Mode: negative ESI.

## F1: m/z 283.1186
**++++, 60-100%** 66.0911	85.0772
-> Best ion formula, uncertain: C14H19O6-. This ion alone may not settle the call. The spectrum may be mixed. It comes off at 20.8 min. Energy setting: 30.

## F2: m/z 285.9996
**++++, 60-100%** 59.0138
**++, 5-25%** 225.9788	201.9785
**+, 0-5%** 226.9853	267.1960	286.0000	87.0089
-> Losses from the precursor: C2H4O2 to 225.9788. Candidate ion formulas, none certain: C6H10ClN3O6P- (score 0.15, explains 83%); C5H10N3O7P2- (score 0.10, explains 83%); C7H10Cl2N3O5- (score 0.10, explains 83%). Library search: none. It comes off at 20.8 min. Energy setting: 30.

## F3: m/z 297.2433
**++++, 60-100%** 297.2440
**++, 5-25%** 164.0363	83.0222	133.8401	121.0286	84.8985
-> Best ion formula, uncertain: C18H33O3-. It comes off at 20.8 min. Energy setting: 30.

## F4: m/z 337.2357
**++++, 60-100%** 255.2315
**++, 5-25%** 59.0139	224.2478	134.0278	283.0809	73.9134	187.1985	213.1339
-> No formula scored well. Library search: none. It comes off at 20.8 min. Energy setting: 30.

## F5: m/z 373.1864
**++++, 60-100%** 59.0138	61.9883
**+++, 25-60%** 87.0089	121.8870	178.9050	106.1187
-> Best ion formula, uncertain: C18H29O8-. A better scan would help confirm this. Some main peaks are unassigned, so the spectrum may be mixed. It comes off at 20.8 min. Energy setting: 30.

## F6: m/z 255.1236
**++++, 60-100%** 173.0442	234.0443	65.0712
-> Composition C13H19O5-; not identified further. A better scan would help confirm this. The spectrum may be mixed. It comes off at 20.8 min. Energy setting: 30.

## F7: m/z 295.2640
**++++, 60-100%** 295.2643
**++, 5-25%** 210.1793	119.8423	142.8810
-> Composition C19H35O2-; not identified further. A better scan would help confirm this. It comes off at 20.8 min. Energy setting: 30.

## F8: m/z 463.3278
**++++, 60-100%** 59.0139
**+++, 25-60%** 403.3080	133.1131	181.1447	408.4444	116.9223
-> Losses from the precursor: C2H4O2 to 403.3080. Composition C24H47O8-; not identified further. A better scan would help confirm this. It comes off at 20.8 min. Energy setting: 30.

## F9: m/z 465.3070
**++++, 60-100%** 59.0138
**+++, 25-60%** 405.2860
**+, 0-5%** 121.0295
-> Losses from the precursor: C2H4O2 to 405.2860. Candidate ion formulas, none certain: C23H45O9- (score 0.86, explains 82%). Assuming C23H45O9-: fragment formulas: 405.2860 C21H41O7-, 59.0138 C2H3O2-. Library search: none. It comes off at 20.8 min. Energy setting: 30.

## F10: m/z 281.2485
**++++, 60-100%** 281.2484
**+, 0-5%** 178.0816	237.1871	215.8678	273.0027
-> Best ion formula, uncertain: C18H33O2-. It comes off at 20.8 min. Energy setting: 30.

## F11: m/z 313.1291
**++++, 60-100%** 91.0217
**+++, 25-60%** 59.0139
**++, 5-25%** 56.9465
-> Composition C15H21O7-; not identified further. This ion alone may not settle the call. Some main peaks are unassigned, so the spectrum may be mixed. The spectrum may be mixed. It comes off at 20.8 min. Energy setting: 30.

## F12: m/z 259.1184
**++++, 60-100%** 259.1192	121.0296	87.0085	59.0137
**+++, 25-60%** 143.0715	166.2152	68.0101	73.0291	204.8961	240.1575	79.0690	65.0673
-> Assigned ions: 121.0296 C7H5O2-, 87.0085 C3H3O3-. Best ion formula, uncertain: C12H19O6-. Confidence 0.84. It comes off at 20.8 min. Energy setting: 30.

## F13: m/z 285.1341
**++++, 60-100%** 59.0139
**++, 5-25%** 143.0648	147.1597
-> Best ion formula, uncertain: C14H21O6-. Confidence 0.85. The spectrum may be mixed. It comes off at 20.8 min. Energy setting: 30.

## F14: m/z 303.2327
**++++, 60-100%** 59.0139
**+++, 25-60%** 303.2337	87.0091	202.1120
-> C20H31O2-; most likely C20H32O2 as [M-H]-. No structure assigned. Confidence 0.73. The spectrum may be mixed. It comes off at 20.8 min. Energy setting: 30.

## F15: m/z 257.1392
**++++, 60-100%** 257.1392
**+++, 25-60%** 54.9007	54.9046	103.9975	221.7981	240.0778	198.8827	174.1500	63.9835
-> Composition C13H21O5-; not identified further. A better scan would help confirm this. Some main peaks are unassigned, so the spectrum may be mixed. The spectrum may be mixed. It comes off at 20.9 min. Energy setting: 30.

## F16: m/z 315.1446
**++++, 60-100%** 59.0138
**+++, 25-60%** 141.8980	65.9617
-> Best ion formula, uncertain: C15H23O7-. Confidence 0.83. The spectrum may be mixed. It comes off at 20.9 min. Energy setting: 30.

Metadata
Sample origin: Caenorhabditis elegans
MS platform: Thermo Orbitrap ID-X Tribrid
Genotype: wild type
Medium: NGM plates with OP50, 51 mM NaCl
Method: negative mode lipidomics, C18
Material: whole worms (day 1 adults)
Time: day 1 adult
Sample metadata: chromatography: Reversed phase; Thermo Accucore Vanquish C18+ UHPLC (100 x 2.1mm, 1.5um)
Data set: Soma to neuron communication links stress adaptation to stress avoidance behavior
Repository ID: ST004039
